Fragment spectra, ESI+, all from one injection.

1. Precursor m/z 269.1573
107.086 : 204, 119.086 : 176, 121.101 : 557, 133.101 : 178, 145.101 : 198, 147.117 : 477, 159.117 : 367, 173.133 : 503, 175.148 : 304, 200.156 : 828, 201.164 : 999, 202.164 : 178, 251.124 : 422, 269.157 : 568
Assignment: Tentative composition C15H25O2S+. tR 7.9 min.

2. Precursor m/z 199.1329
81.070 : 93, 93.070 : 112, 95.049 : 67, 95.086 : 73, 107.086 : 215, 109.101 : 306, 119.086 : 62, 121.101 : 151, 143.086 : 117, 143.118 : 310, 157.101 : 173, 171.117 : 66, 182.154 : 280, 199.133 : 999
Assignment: C11H19O3+; most likely C11H18O3 as [M+H]+. No structure assigned. tR 7.8 min.

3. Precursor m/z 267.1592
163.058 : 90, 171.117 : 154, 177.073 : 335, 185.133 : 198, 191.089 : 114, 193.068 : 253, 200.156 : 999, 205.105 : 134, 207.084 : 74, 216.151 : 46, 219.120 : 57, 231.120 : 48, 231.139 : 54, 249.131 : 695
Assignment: Ion formula C15H23O4+; adduct and structure open. A better scan would help confirm this. tR 7.9 min.

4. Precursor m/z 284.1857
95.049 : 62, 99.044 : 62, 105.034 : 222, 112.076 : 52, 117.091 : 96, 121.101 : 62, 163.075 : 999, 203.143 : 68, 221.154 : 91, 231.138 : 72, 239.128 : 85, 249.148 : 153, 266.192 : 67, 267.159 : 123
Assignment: C15H26NO4+; most likely C15H22O4 as [M+NH4]+. No structure assigned. tR 7.7 min.

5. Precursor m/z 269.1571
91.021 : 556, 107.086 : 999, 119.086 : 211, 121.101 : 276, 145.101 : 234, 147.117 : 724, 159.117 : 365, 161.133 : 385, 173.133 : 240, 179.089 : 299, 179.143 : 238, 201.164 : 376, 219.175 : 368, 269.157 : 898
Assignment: C15H25O2S+; most likely C15H24O2S as [M+H]+. No structure assigned. tR 7.8 min.

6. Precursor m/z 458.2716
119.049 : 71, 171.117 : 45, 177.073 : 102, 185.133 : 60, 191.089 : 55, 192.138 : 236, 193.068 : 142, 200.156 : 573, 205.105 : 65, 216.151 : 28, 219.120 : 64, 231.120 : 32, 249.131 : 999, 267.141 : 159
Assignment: Tentative composition C27H40NO3S+. tR 7.9 min.

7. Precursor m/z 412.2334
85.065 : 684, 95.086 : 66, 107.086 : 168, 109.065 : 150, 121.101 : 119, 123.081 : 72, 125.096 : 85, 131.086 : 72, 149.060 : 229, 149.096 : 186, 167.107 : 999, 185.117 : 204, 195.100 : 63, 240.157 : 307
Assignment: Fragments: 185.117 C10H17O3+, 167.107 C10H15O2+, 149.060 C9H9O2+, 85.065 C5H9O+. C21H34NO7+; most likely C21H30O7 as [M+NH4]+. No structure assigned. tR 7.9 min.

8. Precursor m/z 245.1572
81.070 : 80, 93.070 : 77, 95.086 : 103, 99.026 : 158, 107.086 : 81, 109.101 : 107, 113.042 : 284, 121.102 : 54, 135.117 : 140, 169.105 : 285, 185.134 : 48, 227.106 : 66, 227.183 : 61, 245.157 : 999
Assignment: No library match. Candidate ion formulas, none certain: C13H25O2S+ (73% of fragment height). If C13H25O2S+: peaks explained: 169.105 C10H17S+, 135.117 C10H15+, 113.042 C6H9S+, 109.101 C8H13+, 99.026 C5H7S+, 95.086 C7H11+. tR 7.7 min.

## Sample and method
Source given for the study: environmental samples
Acquired on: Q Exactive
Study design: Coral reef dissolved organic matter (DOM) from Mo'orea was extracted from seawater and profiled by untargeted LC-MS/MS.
Setting: coral reef, Mo'orea
Method: Q Exactive LC-MS/MS, PPL extract
Material: seawater DOM (PPL extract)
Title: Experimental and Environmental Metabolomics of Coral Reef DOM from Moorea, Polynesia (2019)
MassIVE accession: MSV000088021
